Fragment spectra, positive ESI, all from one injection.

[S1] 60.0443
{"mz": [42.034, 43.018, 43.442, 44.003, 49.305, 60.044], "RelativeIntensity": [2198, 2224, 119, 103, 119, 10000], "ann": ["C2H4N+ (H2O lost)", "C2H3O+ (NH3 lost)", "", "", "", "C2H6NO+ (precursor)"]}
-> Composition C2H6NO+; not identified further. May be an in-source fragment. Confidence 0.99. Eluted at 11.6 min. Energy setting: 50.

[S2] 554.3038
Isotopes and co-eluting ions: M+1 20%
{"mz": [70.065, 84.081, 115.087, 127.086, 140.082, 152.082, 155.082, 158.093, 169.097, 175.119, 208.109, 212.140, 215.116, 255.145, 283.142, 312.167, 537.282, 554.303], "RelativeIntensity": [10000, 270, 369, 2446, 288, 330, 1428, 278, 254, 269, 298, 398, 339, 521, 294, 536, 518, 3118], "ann": ["C4H8N+", "", "", "C6H11N2O+", "", "", "C7H11N2O2+", "", "", "", "", "", "", "C11H19N4O3+", "", "C13H22N5O4+", "", "C23H40N9O7+ (precursor)"]}
-> Ion C23H40N9O7+, likely [M+H]+ of C23H39N9O7; structure open. Confidence 0.85. Eluted at 11.6 min. Energy setting: 50.
Candidates for C23H39N9O7 [M+H]+, with the chance of each: CC(NC(=O)C1CCCN1C(=O)CN)C(=O)NCC(=O)N1CCCC1C(=O)NC(CCCN=C(N)N)C(=O)O 0.33; not listed 0.67

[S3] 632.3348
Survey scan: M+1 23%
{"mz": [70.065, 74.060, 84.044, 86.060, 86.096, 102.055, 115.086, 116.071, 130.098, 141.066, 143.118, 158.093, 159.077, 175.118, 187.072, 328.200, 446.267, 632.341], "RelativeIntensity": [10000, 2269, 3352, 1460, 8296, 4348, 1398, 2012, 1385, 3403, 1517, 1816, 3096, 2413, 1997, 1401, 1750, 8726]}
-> Low-mass fragments fit 143.118 C7H15N2O+, 141.066 C6H9N2O2+, 115.086 C5H11N2O+, 102.055 C4H8NO2+, 86.096 C5H12N+, 86.060 C4H8NO+, 84.044 C4H6NO+, 74.060 C3H8NO+, 70.065 C4H8N+. Formula: undetermined. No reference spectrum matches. Eluted at 11.6 min. Energy setting: 50.

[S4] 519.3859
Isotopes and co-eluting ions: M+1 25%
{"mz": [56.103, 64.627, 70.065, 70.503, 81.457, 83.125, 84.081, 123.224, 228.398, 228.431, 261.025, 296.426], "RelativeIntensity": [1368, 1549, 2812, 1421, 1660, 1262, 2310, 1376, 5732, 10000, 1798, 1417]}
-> Best ion formula, uncertain: C24H51N6O6+. Another ion of the same compound would help confirm this. Much of the strong signal is not assigned to this ion. Eluted at 11.6 min. Energy setting: 50.

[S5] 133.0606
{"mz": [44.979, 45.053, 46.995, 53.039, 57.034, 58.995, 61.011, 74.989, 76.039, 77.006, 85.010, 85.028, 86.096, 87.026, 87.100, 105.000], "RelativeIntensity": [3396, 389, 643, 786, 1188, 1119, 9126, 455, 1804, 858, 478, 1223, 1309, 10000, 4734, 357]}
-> Ion C4H9N2O3+, likely [M+H]+ of C4H8N2O3; structure open. Much of the strong signal is not assigned to this ion. The spectrum may be mixed. Eluted at 11.6 min. Energy setting: 50.

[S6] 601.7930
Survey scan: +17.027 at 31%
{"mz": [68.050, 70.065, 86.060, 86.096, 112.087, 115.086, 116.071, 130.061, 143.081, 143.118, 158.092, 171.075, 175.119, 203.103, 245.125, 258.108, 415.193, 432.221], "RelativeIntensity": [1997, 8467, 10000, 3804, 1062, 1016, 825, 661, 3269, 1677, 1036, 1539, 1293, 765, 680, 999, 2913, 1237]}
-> Low-mass fragments fit 158.092 C6H12N3O2+, 143.118 C7H15N2O+, 143.081 C6H11N2O2+, 115.086 C5H11N2O+, 112.087 C5H10N3+, 86.096 C5H12N+, 86.060 C4H8NO+, 70.065 C4H8N+, 68.050 C4H6N+. Formula: undetermined. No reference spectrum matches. Eluted at 11.6 min. Energy setting: 50.

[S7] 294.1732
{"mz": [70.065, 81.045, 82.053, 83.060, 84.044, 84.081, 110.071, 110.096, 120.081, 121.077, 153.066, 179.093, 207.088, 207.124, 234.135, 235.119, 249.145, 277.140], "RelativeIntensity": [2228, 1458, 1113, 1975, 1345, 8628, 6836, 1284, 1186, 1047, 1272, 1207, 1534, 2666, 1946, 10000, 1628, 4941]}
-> Low-mass fragments fit 120.081 C8H10N+, 110.096 C7H12N+, 110.071 C5H8N3+, 84.081 C5H10N+, 84.044 C4H6NO+, 83.060 C4H7N2+, 81.045 C4H5N2+, 70.065 C4H8N+. Formula: undetermined. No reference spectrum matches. The spectrum may be mixed. Eluted at 11.6 min. Energy setting: 50.

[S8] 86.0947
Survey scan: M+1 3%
{"mz": [41.038, 42.034, 43.054, 44.049, 57.057, 58.065, 69.033, 69.070, 86.096], "RelativeIntensity": [2219, 370, 1919, 7153, 435, 300, 459, 2427, 10000], "ann": ["C3H5+ (C2H7N lost)", "C2H4N+ (C3H8 lost)", "C3H7+ (C2H5N lost)", "C2H6N+ (C3H6 lost)", "", "C3H8N+ (C2H4 lost)", "", "C5H9+ (NH3 lost)", "C5H12N+ (precursor)"]}
-> Ion C5H12N+, likely [M+H]+ of C5H11N; structure open. Confidence 0.83. Eluted at 11.6 min. Energy setting: 50.

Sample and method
Sample origin: Escherichia coli
Mass spectrometer: Thermo Orbitrap Exploris 240
Strain: clinical isolate
Time: 0 h
Material: culture supernatant
Dose: 4x MIC
Title: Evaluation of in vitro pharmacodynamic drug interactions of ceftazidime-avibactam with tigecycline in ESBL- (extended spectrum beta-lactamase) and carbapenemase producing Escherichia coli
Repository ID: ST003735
